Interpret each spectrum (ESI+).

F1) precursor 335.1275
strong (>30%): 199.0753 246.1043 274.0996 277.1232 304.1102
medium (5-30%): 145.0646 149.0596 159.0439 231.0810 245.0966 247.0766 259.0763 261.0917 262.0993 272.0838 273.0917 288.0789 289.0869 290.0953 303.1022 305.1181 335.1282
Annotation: Ion formula C21H19O4+; adduct and structure open. Another ion of the same compound would help confirm this. RT = 9.5 min

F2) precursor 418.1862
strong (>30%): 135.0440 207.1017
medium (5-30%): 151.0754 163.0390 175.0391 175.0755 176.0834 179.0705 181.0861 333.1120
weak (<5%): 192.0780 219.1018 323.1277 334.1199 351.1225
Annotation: [M+NH4]+ of C22H24O7; best candidate, uncertain: Isoyatein, COc1cc(CC2COC(=O)C2Cc2ccc3c(c2)OCO3)cc(OC)c1OC. Class: Furanoid lignans. Confidence 0.68. RT = 9.5 min.
Candidates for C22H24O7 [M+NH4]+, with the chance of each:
- Isoyatein, COc1cc(CC2COC(=O)C2Cc2ccc3c(c2)OCO3)cc(OC)c1OC (0.68)
- other (0.32)
Peaks:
- 135.0440 C8H7O2+
- 151.0754 C9H11O2+
- 163.0390 C9H7O3+
- 175.0391 C10H7O3+
- 175.0755 C11H11O2+
- 176.0834 C11H12O2+•
- 179.0705 C10H11O3+
- 181.0861 C10H13O3+
- 207.1017 C12H15O3+
- 333.1120 C21H17O4+

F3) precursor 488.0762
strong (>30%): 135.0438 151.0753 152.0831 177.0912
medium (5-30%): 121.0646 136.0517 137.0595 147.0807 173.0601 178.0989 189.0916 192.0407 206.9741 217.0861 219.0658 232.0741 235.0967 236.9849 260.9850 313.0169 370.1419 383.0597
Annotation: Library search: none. Formula: undetermined. By mass alone: 151.0753 C9H11O2+, 121.0646 C8H9O+. RT = 9.5 min

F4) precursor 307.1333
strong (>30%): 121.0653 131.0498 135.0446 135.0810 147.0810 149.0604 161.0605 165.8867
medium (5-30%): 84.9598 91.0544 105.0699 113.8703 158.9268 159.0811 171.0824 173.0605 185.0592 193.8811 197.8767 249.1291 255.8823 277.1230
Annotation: Best ion formula, uncertain: C20H19O3+. Another ion of the same compound would help confirm this. RT = 9.6 min

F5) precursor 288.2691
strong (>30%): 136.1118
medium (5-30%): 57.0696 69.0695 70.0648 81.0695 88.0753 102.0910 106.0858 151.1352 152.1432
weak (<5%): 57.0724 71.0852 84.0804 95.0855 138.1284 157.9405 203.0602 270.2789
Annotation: Best ion formula, uncertain: C20H34N+. Confidence 0.76. RT = 9.7 min.
Peaks:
- 57.0696 C4H9+
- 69.0695 C5H9+
- 70.0648 C4H8N+
- 81.0695 C6H9+
- 84.0804 C5H10N+
- 136.1118 C9H14N+
- 152.1432 C10H18N+

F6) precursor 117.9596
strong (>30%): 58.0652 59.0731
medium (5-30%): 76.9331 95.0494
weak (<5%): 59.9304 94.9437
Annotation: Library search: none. Formula: undetermined. RT = 9.8 min

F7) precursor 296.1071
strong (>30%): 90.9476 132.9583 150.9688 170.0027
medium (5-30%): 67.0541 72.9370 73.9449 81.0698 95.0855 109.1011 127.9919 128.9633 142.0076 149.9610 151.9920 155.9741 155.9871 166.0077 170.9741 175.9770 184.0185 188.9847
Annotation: Probably not a sample metabolite as such: iron adduct ion, FeC14H24O3+. Confidence 0.81. RT = 9.8 min

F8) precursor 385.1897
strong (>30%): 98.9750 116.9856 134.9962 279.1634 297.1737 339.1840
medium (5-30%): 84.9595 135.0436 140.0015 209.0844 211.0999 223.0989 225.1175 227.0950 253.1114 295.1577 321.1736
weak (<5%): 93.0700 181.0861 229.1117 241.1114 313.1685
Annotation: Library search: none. Ranked ion formulas (unconfirmed): C17H29N4O4S+, score 0.15. Mass differences fit CH2O2 to 339.1840. RT = 9.8 min

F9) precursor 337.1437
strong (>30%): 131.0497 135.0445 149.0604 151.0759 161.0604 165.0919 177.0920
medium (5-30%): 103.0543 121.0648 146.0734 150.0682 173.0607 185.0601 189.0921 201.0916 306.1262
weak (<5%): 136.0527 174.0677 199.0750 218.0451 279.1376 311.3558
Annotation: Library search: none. Formula: undetermined. By mass alone: 121.0648 C8H9O+, 103.0543 C8H7+. RT = 9.9 min

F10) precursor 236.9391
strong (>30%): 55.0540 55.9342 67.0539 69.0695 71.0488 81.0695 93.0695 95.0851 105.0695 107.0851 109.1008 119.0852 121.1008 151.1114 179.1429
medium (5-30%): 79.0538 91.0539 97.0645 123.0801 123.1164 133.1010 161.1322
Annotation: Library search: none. Formula: undetermined. RT = 9.9 min

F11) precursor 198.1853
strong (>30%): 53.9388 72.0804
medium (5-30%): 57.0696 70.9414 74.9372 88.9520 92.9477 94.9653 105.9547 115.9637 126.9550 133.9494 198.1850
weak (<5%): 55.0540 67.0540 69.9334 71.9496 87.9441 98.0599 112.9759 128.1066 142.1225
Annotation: Likely formula C12H23NO ([M+H]+, ion C12H24NO+). Much of the strong signal is not assigned to this ion. RT = 9.9 min

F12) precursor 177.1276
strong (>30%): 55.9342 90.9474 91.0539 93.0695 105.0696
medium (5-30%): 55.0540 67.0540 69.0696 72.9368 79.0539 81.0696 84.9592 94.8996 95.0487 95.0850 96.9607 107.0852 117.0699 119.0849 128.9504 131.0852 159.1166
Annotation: Ion formula C12H17O+; adduct and structure open. Confidence 1.00. RT = 9.9 min.
Peaks:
- 55.0540 C4H7+
- 67.0540 C5H7+
- 69.0696 C5H9+
- 79.0539 C6H7+
- 81.0696 C6H9+
- 91.0539 C7H7+
- 93.0695 C7H9+
- 95.0487 C6H7O+
- 95.0850 C7H11+
- 105.0696 C8H9+
- 107.0852 C8H11+
- 117.0699 C9H9+
- 119.0849 C9H11+
- 131.0852 C10H11+
- 159.1166 C12H15+

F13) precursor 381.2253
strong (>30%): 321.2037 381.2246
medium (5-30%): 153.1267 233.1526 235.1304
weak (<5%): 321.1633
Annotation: Best ion formula, uncertain: C19H34NaO6+. Confidence 0.50. RT = 9.9 min.
Peaks:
- 153.1267 C10H17O+
- 235.1304 C12H20NaO3+
- 321.2037 C17H30NaO4+
- 381.2246 C19H34NaO6+ precursor

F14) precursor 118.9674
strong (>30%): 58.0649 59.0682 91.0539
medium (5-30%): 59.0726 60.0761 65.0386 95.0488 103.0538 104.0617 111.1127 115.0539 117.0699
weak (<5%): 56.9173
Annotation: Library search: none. Formula: undetermined. RT = 10.0 min

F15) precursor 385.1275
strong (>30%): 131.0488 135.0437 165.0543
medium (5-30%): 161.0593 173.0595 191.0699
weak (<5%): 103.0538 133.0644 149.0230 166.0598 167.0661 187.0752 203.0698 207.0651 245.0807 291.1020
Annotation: [M+H]+ of C21H20O7; best candidate, uncertain: COc1cc(CC2C(=O)OCC2Cc2ccc3c(c2)OCO3)cc2c1OCO2. Confidence 0.63. RT = 10.0 min.
Candidates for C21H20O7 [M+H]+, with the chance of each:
- COc1cc(CC2C(=O)OCC2Cc2ccc3c(c2)OCO3)cc2c1OCO2 (0.63)
- other (0.37)
Peaks:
- 103.0538 C8H7+
- 131.0488 C9H7O+
- 133.0644 C9H9O+
- 135.0437 C8H7O2+
- 161.0593 C10H9O2+
- 165.0543 C9H9O3+
- 173.0595 C11H9O2+
- 191.0699 C11H11O3+

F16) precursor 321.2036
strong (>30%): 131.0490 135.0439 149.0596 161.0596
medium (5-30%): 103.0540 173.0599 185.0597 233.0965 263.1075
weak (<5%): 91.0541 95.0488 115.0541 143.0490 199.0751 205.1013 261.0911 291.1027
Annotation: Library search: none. Ranked ion formulas (unconfirmed): C17H30NaO4+, score 0.09. By mass alone: 103.0540 C8H7+. RT = 10.0 min

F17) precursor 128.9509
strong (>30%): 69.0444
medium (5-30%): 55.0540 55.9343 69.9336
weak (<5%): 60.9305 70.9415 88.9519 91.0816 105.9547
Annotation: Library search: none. Formula: undetermined. RT = 10.0 min

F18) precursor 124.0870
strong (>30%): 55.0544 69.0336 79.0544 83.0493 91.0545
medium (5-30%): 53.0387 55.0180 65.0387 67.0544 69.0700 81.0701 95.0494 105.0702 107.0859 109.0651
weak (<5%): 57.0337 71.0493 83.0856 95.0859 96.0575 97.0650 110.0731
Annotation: Likely formula C6H9N3 ([M+H]+, ion C6H10N3+). RT = 10.0 min

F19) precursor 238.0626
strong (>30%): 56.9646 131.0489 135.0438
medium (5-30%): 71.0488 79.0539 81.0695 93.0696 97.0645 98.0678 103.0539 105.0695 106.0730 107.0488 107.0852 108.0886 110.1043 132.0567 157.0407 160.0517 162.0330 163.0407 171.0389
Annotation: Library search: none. Formula: undetermined. By mass alone: 107.0852 C8H11+, 107.0488 C7H7O+, 105.0695 C8H9+, 103.0539 C8H7+, 97.0645 C6H9O+, 93.0696 C7H9+, 81.0695 C6H9+, 79.0539 C6H7+, 71.0488 C4H7O+. RT = 10.1 min

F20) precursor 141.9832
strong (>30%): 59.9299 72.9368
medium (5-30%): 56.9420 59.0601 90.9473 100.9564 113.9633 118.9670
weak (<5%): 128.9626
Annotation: Reads as inorganic or metal-containing ion. Confidence 0.80. RT = 10.1 min

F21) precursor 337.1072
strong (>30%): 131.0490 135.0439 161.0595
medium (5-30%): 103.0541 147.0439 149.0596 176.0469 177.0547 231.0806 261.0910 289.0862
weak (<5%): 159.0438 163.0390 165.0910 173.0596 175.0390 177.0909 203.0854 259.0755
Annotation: [M+H-H2O]+ of C20H18O6; best candidate, uncertain: Hinokinin, O=C1OCC(Cc2ccc3c(c2)OCO3)C1Cc1ccc2c(c1)OCO2. Class: Furanoid lignans. Confidence 0.63. RT = 10.1 min.
Candidates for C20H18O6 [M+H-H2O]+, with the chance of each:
- Hinokinin, O=C1OCC(Cc2ccc3c(c2)OCO3)C1Cc1ccc2c(c1)OCO2 (0.63)
- other (0.37)
Peaks:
- 103.0541 C8H7+
- 131.0490 C9H7O+
- 135.0439 C8H7O2+
- 147.0439 C9H7O2+
- 149.0596 C9H9O2+
- 161.0595 C10H9O2+
- 177.0547 C10H9O3+
- 203.0854 C16H11+
- 231.0806 C17H11O+
- 261.0910 C18H13O2+
- 289.0862 C19H13O3+

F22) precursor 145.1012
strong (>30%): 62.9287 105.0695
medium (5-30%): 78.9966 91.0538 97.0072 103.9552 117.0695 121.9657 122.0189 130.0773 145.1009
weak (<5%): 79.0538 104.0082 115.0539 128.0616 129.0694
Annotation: Ion formula C11H13+; adduct and structure open. This scan alone may not settle the call. Much of the strong signal is not assigned to this ion. RT = 10.1 min

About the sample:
Organism or sample type: Piper nigrum
Study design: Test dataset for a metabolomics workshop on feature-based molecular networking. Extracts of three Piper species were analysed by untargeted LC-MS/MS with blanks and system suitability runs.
Method: Orbitrap ID-X, LC-MS/MS
Dataset: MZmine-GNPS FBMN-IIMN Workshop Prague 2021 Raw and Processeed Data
